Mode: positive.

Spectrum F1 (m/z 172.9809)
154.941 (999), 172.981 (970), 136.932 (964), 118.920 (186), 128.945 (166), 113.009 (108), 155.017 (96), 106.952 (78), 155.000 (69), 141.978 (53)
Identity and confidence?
Reads as inorganic or metal-containing ion. RT 163 s.

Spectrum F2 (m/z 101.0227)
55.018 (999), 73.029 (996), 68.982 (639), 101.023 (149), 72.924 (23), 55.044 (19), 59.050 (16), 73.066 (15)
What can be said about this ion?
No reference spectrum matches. No formula scored well. Losses from the precursor: CO to 73.029, CH2O2 to 55.018. RT 164 s.

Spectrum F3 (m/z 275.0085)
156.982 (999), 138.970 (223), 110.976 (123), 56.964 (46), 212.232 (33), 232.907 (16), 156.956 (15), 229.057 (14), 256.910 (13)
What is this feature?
Reads as inorganic or metal-containing ion. RT 165 s.

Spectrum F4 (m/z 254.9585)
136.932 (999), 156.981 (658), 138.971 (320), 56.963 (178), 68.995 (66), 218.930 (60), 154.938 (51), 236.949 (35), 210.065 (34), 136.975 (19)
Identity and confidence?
Reads as inorganic or metal-containing ion. RT 165 s.

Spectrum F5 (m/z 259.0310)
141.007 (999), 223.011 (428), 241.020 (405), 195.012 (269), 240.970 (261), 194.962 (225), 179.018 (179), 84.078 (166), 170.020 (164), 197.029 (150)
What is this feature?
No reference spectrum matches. No formula scored well. Losses from the precursor: H2O to 241.020. RT 166 s.

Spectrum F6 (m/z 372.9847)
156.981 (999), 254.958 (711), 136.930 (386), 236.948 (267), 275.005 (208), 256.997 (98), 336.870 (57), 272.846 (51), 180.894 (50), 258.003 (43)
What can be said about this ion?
Reads as inorganic or metal-containing ion. RT 166 s.

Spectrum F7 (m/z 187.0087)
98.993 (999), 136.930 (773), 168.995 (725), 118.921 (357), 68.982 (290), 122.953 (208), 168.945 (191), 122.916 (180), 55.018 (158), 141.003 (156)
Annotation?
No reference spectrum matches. No formula scored well. Losses from the precursor: CH2O2 to 141.003. RT 168 s.

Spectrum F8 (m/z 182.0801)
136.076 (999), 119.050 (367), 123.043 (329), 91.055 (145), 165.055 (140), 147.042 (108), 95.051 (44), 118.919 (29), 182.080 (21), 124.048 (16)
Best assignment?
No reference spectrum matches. No formula scored well. Losses from the precursor: H2O + NH3 to 147.042. RT 168 s.

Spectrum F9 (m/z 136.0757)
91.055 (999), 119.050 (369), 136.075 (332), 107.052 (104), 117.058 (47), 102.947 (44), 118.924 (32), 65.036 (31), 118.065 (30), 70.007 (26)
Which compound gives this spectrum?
Ion formula C8H10NO+; adduct and structure open. This scan alone may not settle the call. RT 170 s.
Annotated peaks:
91.055 = C7H7+
136.075 = precursor

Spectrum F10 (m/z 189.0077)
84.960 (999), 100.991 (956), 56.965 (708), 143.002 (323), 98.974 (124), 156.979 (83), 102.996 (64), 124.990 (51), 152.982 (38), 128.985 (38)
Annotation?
Probably not a sample metabolite as such: calcium adduct ion, CaC5H9O5+. RT 171 s.

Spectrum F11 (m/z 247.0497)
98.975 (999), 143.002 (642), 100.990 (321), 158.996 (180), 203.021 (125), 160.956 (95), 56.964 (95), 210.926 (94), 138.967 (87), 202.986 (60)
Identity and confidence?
Probably not a sample metabolite as such: calcium adduct ion, CaC9H14NO3Na+. RT 172 s.

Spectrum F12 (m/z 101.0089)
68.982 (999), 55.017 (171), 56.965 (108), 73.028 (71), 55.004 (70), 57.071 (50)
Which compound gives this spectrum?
Reads as inorganic or metal-containing ion. RT 173 s.

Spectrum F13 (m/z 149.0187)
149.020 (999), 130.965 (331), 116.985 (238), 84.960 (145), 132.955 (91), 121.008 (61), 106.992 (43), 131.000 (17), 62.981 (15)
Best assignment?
Reads as inorganic or metal-containing ion. RT 174 s.

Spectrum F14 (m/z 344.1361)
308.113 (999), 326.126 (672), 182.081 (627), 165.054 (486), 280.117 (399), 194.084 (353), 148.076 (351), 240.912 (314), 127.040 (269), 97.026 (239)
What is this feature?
Ion formula C15H22NO8+; adduct and structure open. This scan alone may not settle the call. RT 176 s.
Annotated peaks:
127.040 = C6H7O3+
148.076 = C9H10NO+
165.054 = C9H9O3+
182.081 = C9H12NO3+
308.113 = C15H18NO6+

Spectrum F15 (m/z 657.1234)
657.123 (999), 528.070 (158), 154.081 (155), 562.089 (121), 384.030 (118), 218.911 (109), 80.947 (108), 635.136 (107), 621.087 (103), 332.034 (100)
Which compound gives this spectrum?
Tentative composition C32H26NaO14+. RT 177 s.

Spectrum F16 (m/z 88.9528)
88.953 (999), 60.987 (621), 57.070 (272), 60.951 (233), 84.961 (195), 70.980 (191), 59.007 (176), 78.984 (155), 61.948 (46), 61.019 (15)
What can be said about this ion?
Reads as inorganic or metal-containing ion. RT 178 s.

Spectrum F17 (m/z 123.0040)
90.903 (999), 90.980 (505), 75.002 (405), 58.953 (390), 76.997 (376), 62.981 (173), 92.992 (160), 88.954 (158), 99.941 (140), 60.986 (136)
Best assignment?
Reads as inorganic or metal-containing ion. This scan alone may not settle the call. RT 179 s.

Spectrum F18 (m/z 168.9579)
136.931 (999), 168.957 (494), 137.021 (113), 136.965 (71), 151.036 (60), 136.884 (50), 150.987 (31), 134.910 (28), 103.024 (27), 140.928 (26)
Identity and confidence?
Reads as inorganic or metal-containing ion. RT 179 s.

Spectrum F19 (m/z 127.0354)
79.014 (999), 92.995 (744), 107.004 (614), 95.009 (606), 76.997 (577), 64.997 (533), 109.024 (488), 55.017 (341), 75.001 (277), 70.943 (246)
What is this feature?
Probably not a sample metabolite as such: magnesium adduct ion, MgC3H7N2O2+. RT 181 s.

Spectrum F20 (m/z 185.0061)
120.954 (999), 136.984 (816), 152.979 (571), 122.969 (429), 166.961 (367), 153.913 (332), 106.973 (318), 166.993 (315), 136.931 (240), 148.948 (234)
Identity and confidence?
Reads as inorganic or metal-containing ion. RT 182 s.

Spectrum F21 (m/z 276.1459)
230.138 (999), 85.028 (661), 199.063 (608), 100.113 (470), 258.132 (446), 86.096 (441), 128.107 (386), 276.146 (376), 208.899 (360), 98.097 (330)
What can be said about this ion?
Tentative composition C12H22NO6+. RT 188 s.

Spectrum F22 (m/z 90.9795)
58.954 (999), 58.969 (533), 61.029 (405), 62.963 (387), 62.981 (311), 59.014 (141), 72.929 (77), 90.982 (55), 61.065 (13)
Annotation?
Reads as inorganic or metal-containing ion. RT 188 s.

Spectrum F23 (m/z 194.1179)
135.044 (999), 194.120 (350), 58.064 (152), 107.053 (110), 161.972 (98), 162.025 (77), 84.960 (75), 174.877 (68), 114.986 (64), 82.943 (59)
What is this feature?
Ion formula C11H16NO2+; adduct and structure open. This scan alone may not settle the call. RT 188 s.
Possible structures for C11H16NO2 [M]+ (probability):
(4-carboxyphenyl)methyl-trimethylazanium, C[N+](C)(C)Cc1ccc(C(=O)O)cc1 0.47
(3-carboxyphenyl)methyl-trimethylazanium, C[N+](C)(C)Cc1cccc(C(=O)O)c1 0.04
something else 0.49
Annotated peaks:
135.044 = C8H7O2+
194.120 = precursor

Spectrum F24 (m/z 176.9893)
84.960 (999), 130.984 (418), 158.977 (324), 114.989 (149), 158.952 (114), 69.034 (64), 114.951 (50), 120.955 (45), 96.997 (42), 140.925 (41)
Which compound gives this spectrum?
Reads as inorganic or metal-containing ion. RT 189 s.

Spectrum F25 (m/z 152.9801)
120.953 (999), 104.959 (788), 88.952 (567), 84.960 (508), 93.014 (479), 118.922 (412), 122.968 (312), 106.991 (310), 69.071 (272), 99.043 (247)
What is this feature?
Reads as inorganic or metal-containing ion. RT 191 s.

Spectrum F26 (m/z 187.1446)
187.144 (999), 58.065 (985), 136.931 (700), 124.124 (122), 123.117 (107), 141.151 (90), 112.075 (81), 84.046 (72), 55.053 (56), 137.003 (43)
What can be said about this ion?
[M+H]+ of C9H18N2O2; best candidate, uncertain: 2,2,6,6-tetramethyl-4-nitropiperidine, CC1(C)CC([N+](=O)[O-])CC(C)(C)N1. RT 191 s.
Possible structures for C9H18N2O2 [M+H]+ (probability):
2,2,6,6-tetramethyl-4-nitropiperidine, CC1(C)CC([N+](=O)[O-])CC(C)(C)N1 0.65
(2,2,6,6-tetramethylpiperidin-4-yl) nitrite, CC1(C)CC(ON=O)CC(C)(C)N1 0.04
something else 0.31
Annotated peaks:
58.065 = C3H8N+
112.075 = C6H10NO+
187.144 = precursor

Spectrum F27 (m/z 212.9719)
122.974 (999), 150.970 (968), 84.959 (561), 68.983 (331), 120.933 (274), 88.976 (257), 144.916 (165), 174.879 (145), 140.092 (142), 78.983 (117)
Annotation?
Reads as inorganic or metal-containing ion. RT 193 s.

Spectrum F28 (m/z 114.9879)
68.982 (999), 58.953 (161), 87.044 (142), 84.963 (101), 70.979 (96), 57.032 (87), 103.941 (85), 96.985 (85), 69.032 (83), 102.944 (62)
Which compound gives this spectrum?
Reads as inorganic or metal-containing ion. RT 193 s.

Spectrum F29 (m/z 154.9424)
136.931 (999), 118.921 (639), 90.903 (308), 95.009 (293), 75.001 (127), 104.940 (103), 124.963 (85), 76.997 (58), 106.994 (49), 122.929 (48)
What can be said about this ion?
Reads as inorganic or metal-containing ion. RT 194 s.

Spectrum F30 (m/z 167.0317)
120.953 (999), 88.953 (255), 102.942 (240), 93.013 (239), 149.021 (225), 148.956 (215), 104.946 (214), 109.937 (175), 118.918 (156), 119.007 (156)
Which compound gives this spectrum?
Reads as inorganic or metal-containing ion. RT 194 s.

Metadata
Species: Mus musculus
Instrument: 6545 Q-TOF LC/MS
Sample: treatment: IL-4 engineered extracellular vesicles; latitude and longitude as deposited: 40.00 N, 83.02 W; material: bronchoalveolar lavage fluid; extract: chloroform-methanol-water (1:3:1); health: ARDS (acute respiratory distress syndrome)
Study: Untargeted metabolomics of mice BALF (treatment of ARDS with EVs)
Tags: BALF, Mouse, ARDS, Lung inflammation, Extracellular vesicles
